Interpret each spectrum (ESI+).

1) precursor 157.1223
55.018:3 55.055:38[C4H7+ (C5H10O2 lost)] 56.965:17 57.034:5[C3H5O+ (C6H12O lost)] 57.070:14[C4H9+ (C5H8O2 lost)] 67.055:15[C5H7+ (C4H10O2 lost)] 69.034:3 69.070:100[C5H9+ (C4H8O2 lost)] 70.073:4 71.049:5[C4H7O+ (C5H10O lost)] 72.081:28 73.029:5[C3H5O2+ (C6H12 lost)] 73.065:3 78.997:5 79.054:17[C6H7+ (C3H10O2 lost)] 81.070:53[C6H9+ (C3H8O2 lost)] 82.073:3 83.049:16[C5H7O+ (C4H10O lost)] 85.065:3 87.044:5[C4H7O2+ (C5H10 lost)] 93.070:51[C7H9+ (C2H8O2 lost)] 95.086:36[C7H11+ (C2H6O2 lost)] 97.008:26 97.065:27[C6H9O+ (C3H8O lost)] 97.101:56[C7H13+ (C2H4O2 lost)] 97.991:4 98.105:3 101.060:4[C5H9O2+ (C4H8 lost)] 106.992:30 111.117:13[C8H15+ (CH2O2 lost)] 115.964:6 121.101:51[C9H13+ (2 H2O lost)] 122.104:4 125.003:65 133.975:3 139.112:48[C9H15O+ (H2O lost)]
-> [M+H]+ of C9H16O2; a weak lead is Delta-nonalactone, CCCCC1CCCC(=O)O1 or something close to it. Confidence 0.50. RT 200 s.
Structure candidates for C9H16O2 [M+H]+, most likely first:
  Delta-nonalactone, CCCCC1CCCC(=O)O1: 28%
  -Nonanolactone, CCCCCC1CCC(=O)O1: 14%
  3-Methyl-4-octanolide, CCCCC1OC(=O)CC1C: 5%
  4-Hydroxynonenal, CCCCCC(O)C=CC=O: 3%
  not listed: 50%

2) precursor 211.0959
51.024:3 66.034:3 69.070:4[C5H9+ (C6H6O4 lost)] 70.065:8 79.054:5[C6H7+ (C5H8O4 lost)] 81.034:26[C5H5O+ (C6H10O3 lost)] 83.049:5[C5H7O+ (C6H8O3 lost)] 83.086:7[C6H11+ (C5H4O4 lost)] 86.096:4 88.953:29 91.054:9[C7H7+ (C4H8O4 lost)] 93.070:4[C7H9+ (C4H6O4 lost)] 95.049:10[C6H7O+ (C5H8O3 lost)] 95.086:6[C7H11+ (C4H4O4 lost)] 97.065:7[C6H9O+ (C5H6O3 lost)] 105.034:6[C7H5O+ (C4H10O3 lost)] 105.070:6[C8H9+ (C3H6O4 lost)] 107.049:6[C7H7O+ (C4H8O3 lost)] 115.882:4 119.086:7[C9H11+ (C2H4O4 lost)] 121.101:4[C9H13+ (C2H2O4 lost)] 126.952:4 132.936:4 133.101:18[C10H13+ (CH2O4 lost)] 149.060:15[C9H9O2+ (C2H6O2 lost)] 151.039:100[C8H7O3+ (C3H8O lost)] 151.112:6 158.008:5 175.111:7 193.087:6[C11H13O3+ (H2O lost)] 193.122:9
-> Ion C11H15O4+, likely [M+H]+ of C11H14O4; structure open. Confidence 0.90. RT 237 s.

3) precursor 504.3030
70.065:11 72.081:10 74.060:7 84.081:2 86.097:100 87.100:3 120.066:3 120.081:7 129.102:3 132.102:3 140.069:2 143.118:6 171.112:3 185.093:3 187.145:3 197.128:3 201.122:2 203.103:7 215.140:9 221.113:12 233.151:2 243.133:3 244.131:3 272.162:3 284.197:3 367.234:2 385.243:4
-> Fragments with one fitting formula: 143.118 C7H15N2O+, 120.081 C8H10N+, 86.097 C5H12N+, 74.060 C3H8NO+, 72.081 C4H10N+, 70.065 C4H8N+. Possible markers: 86.097 (leucine or isoleucine immonium). RT 157 s.

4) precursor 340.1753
60.081:5[C3H10N+] 60.910:4 70.065:31[C4H8N+] 72.081:24[C4H10N+] 84.045:5[C4H6NO+] 84.081:10[C5H10N+] 85.028:100[C4H5O2+] 86.097:39[C5H12N+] 87.056:7 91.054:4[C7H7+] 102.055:5[C4H8NO2+] 105.070:17[C8H9+] 110.071:7 113.070:4 116.071:5[C5H10NO2+] 120.081:24[C8H10N+] 124.076:18[C7H10NO+] 129.102:5 130.086:4[C6H12NO2+] 133.065:29[C9H9O+] 136.076:16[C8H10NO+] 137.046:9 144.102:5[C7H14NO2+ (C10H12O4 lost)] 161.060:9[C10H9O2+ (C7H17NO4 lost)] 164.071:7[C9H10NO2+ (C8H16O4 lost)] 180.066:6[C9H10NO3+ (C8H16O3 lost)] 235.097:8[C13H15O4+ (C4H11NO2 lost)] 340.177:44[precursor]
-> A weak lead: CAR 10:4;O2, C17H25NO6, [M+H]+. Confidence 0.52. RT 157 s.

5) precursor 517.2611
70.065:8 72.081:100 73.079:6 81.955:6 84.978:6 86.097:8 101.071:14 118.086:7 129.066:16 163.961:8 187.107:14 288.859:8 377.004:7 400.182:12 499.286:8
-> Fragments with one fitting formula: 129.066 C5H9N2O2+, 118.086 C5H12NO2+, 101.071 C4H9N2O+, 86.097 C5H12N+, 72.081 C4H10N+, 70.065 C4H8N+. RT 82 s.

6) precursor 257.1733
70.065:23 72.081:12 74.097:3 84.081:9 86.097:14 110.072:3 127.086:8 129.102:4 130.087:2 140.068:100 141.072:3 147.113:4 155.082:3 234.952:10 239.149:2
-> Fragments with one fitting formula: 86.097 C5H12N+, 84.081 C5H10N+, 72.081 C4H10N+, 70.065 C4H8N+. Possible markers: 70.065 (proline immonium). RT 79 s.

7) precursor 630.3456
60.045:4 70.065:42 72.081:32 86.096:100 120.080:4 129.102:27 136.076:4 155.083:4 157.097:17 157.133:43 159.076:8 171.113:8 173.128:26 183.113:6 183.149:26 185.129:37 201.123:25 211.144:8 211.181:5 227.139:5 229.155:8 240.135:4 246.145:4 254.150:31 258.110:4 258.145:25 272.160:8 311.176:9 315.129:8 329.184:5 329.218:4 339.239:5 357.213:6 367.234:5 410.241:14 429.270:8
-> Fragments with one fitting formula: 173.128 C8H17N2O2+, 171.113 C8H15N2O2+, 159.076 C6H11N2O3+, 157.133 C8H17N2O+, 157.097 C7H13N2O2+, 86.096 C5H12N+, 72.081 C4H10N+, 70.065 C4H8N+. Possible markers: 86.096 (leucine or isoleucine immonium), 70.065 (proline immonium). RT 184 s.

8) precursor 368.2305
55.055:3 60.045:5[C2H6NO+] 70.065:7[C4H8N+] 72.081:23[C4H10N+] 84.081:4[C5H10N+] 86.097:14[C5H12N+] 110.071:100[C5H8N3+] 120.082:5 130.086:4 136.006:5 136.076:5[C8H10NO+] 138.066:7[C6H8N3O+] 146.821:3 152.038:21 153.102:3 156.077:7[C6H10N3O2+] 164.118:19[C9H14N3+] 166.061:63[C7H8N3O2+] 182.012:14 209.140:23[C10H17N4O+ (C7H13NO3 lost)] 220.109:38[C11H14N3O2+ (C6H16N2O2 lost)] 223.156:8[C11H19N4O+ (C6H11NO3 lost)] 237.135:92[C11H17N4O2+ (C6H13NO2 lost)] 238.138:4 244.165:5[C11H22N3O3+ (C6H8N2O lost)] 251.151:23[C12H19N4O2+ (C5H11NO2 lost)] 269.160:44[C12H21N4O3+ (C5H9NO lost)] 270.164:6 304.121:16 322.132:5
-> [M+H]+ of C17H29N5O4; a weak lead is CC(C)CC(NC(=O)C(Cc1cnc[nH]1)NC(=O)C(N)C(C)C)C(=O)O or something close to it. Confidence 0.52. RT 129 s.
Structure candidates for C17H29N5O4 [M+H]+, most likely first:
  CCC(C)C(NC(=O)C(Cc1cnc[nH]1)NC(=O)C(N)C(C)C)C(=O)O: 12%
  CC(C)CC(NC(=O)C(Cc1cnc[nH]1)NC(=O)C(N)C(C)C)C(=O)O: 12%
  not listed: 76%

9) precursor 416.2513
70.065:27[C4H8N+] 72.081:100[C4H10N+] 84.045:12[C4H6NO+] 86.096:65[C5H12N+] 101.071:3 110.071:4 116.070:6[C5H10NO2+] 129.102:6[C6H13N2O+] 132.102:20[C6H14NO2+] 136.076:7[C8H10NO+] 140.068:3 140.082:6[C6H10N3O+] 141.066:11[C6H9N2O2+] 148.075:5[C9H10NO+] 157.097:4 157.134:4[C8H17N2O+] 158.092:5[C6H12N3O2+] 159.077:5[C6H11N2O3+] 166.086:18[C9H12NO2+] 168.077:37[C7H10N3O2+] 169.061:6[C7H9N2O3+] 173.129:4[C8H17N2O2+] 186.088:22[C7H12N3O3+] 187.072:6[C7H11N2O4+] 194.081:32[C10H12NO3+] 195.085:12 200.139:3 222.124:3 231.171:12[C11H23N2O3+ (C7H11N3O3 lost)] 240.134:11[C11H18N3O3+ (C7H16N2O3 lost)] 267.145:7[C12H19N4O3+ (C6H15NO3 lost)] 268.129:12[C12H18N3O4+ (C6H16N2O2 lost)] 285.156:18[C12H21N4O4+ (C6H13NO2 lost)] 351.040:4 398.240:12[C18H32N5O5+ (H2O lost)] 416.253:3[precursor]
-> Ion C18H34N5O6+, likely [M+H]+ of C18H33N5O6; structure open. Confidence 0.83. RT 135 s.

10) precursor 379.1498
54.016:2 55.018:2 67.055:4 69.070:2 71.086:2 81.070:11[C6H9+] 83.085:3 85.029:2 91.054:5[C7H7+] 95.085:10[C7H11+] 97.065:4[C6H9O+] 99.080:5[C6H11O+] 105.070:4 109.101:3 111.081:3 119.085:3 121.101:3 171.117:3 196.929:2 246.934:3 259.107:16[C14H15N2O3+ (C4H8O4 lost)] 287.102:30[C15H15N2O4+ (C3H8O3 lost)] 288.107:4 315.097:47[C16H15N2O5+ (C2H8O2 lost)] 316.100:3 337.079:4 347.124:100[C17H19N2O6+ (CH4O lost)] 348.129:5 361.139:3 379.152:27[precursor]
-> Ion formula probably C18H23N2O7+. Confidence 0.60. RT 239 s.

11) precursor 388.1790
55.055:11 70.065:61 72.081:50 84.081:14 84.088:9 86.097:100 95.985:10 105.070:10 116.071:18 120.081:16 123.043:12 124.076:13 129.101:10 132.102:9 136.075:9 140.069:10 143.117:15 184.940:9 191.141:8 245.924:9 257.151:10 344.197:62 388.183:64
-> Fragments with one fitting formula: 132.102 C6H14NO2+, 124.076 C7H10NO+, 120.081 C8H10N+, 116.071 C5H10NO2+, 105.070 C8H9+, 86.097 C5H12N+, 84.081 C5H10N+, 72.081 C4H10N+, 70.065 C4H8N+, 55.055 C4H7+. Possible markers: 120.081 (phenylalanine immonium), 86.097 (leucine or isoleucine immonium), 70.065 (proline immonium). RT 179 s.

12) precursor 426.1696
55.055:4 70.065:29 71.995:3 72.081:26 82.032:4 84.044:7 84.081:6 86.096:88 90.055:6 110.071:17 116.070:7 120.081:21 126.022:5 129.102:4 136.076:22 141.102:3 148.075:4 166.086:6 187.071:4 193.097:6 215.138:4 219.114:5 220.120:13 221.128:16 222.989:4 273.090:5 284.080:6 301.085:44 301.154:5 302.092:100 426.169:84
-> Fragments with one fitting formula: 166.086 C9H12NO2+, 136.076 C8H10NO+, 120.081 C8H10N+, 116.070 C5H10NO2+, 110.071 C5H8N3+, 90.055 C3H8NO2+, 86.096 C5H12N+, 84.081 C5H10N+, 84.044 C4H6NO+, 72.081 C4H10N+, 70.065 C4H8N+. Possible markers: 136.076 (tyrosine immonium), 120.081 (phenylalanine immonium), 110.071 (histidine immonium). Ranked ion formulas (unconfirmed): C19H28N3O6S+, score 0.08. RT 185 s.

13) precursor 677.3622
69.070:2 70.065:3 72.081:29[C4H10N+] 86.096:100[C5H12N+] 87.055:2 120.081:47[C8H10N+] 121.084:2 127.050:2 136.076:2 143.118:16[C7H15N2O+] 144.077:6[C5H10N3O2+] 157.134:9[C8H17N2O+] 171.113:27[C8H15N2O2+] 172.072:15[C6H10N3O3+] 177.103:9[C10H13N2O+] 183.112:2 185.127:2 205.097:3 211.108:2 223.108:11[C11H15N2O3+] 228.134:11[C10H18N3O3+] 239.175:2 240.134:2 260.102:2 271.139:6[C11H19N4O4+] 274.118:6[C14H16N3O3+] 284.196:7[C14H26N3O3+] 285.155:7[C12H21N4O4+] 302.112:3 319.140:21[C15H19N4O4+] 342.178:3 387.204:7 394.172:6[C17H24N5O6+] 438.237:3 472.222:2 489.246:3
-> Ion formula probably C36H49N6O7+. This spectrum alone may not be enough to confirm it. Confidence 0.66. RT 179 s.

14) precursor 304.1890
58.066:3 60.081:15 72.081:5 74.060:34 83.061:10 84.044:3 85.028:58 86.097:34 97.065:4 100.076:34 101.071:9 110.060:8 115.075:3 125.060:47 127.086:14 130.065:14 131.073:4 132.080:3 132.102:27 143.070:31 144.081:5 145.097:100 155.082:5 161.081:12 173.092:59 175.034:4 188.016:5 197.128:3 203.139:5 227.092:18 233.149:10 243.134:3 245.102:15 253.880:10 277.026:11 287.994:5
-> Fragments with one fitting formula: 143.070 C7H11O3+, 132.102 C6H14NO2+, 130.065 C9H8N+, 127.086 C6H11N2O+, 125.060 C7H9O2+, 110.060 C6H8NO+, 101.071 C4H9N2O+, 100.076 C5H10NO+, 86.097 C5H12N+, 85.028 C4H5O2+, 83.061 C4H7N2+, 74.060 C3H8NO+, 60.081 C3H10N+. Possible markers: 86.097 (leucine or isoleucine immonium), 85.028 (the acylcarnitine marker). RT 55 s.

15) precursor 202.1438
57.942:3 67.054:3 71.049:4 79.055:4[C6H7+ (C4H13NO3 lost)] 81.070:15[C6H9+ (C4H11NO3 lost)] 84.044:3 84.960:17 86.097:6[C5H12N+ (C5H8O3 lost)] 93.070:3 95.085:3 112.112:5[C7H14N+ (C3H6O3 lost)] 116.974:3 121.102:4 129.139:12 131.974:4 132.969:7 137.987:5 138.128:5[C9H16N+ (CH2O2 + H2O lost)] 142.123:4[C8H16NO+ (C2H4O2 lost)] 143.118:4 143.997:5 150.979:4 155.975:4 156.140:4 156.975:4 158.916:3 162.008:14 166.123:60[C10H16NO+ (2 H2O lost)] 178.957:4 178.976:5 184.133:100[C10H18NO2+ (H2O lost)] 202.144:14[precursor]
-> Ion C10H20NO3+, likely [M+H]+ of C10H19NO3; structure open. Confidence 0.76. RT 110 s.

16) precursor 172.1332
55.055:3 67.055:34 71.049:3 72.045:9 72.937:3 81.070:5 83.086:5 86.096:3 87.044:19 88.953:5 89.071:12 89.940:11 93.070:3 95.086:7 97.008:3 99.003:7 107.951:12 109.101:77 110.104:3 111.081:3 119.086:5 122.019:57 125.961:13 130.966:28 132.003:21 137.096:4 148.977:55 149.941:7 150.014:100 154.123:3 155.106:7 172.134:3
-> Ion C9H18NO2+, likely [M+NH4]+ of C9H14O2; structure open. Much of the strong signal is not assigned to this ion. RT 158 s.

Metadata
Organism: Mus musculus
Instrument: Q Exactive
Preparation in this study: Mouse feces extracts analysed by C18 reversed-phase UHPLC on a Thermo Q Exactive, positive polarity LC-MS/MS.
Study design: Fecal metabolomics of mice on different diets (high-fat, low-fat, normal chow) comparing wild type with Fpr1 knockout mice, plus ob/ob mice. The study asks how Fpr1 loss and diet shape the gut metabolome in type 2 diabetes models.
Sample: material: feces; medium: high-fat diet
Title: SEED - Fpr1
Tags: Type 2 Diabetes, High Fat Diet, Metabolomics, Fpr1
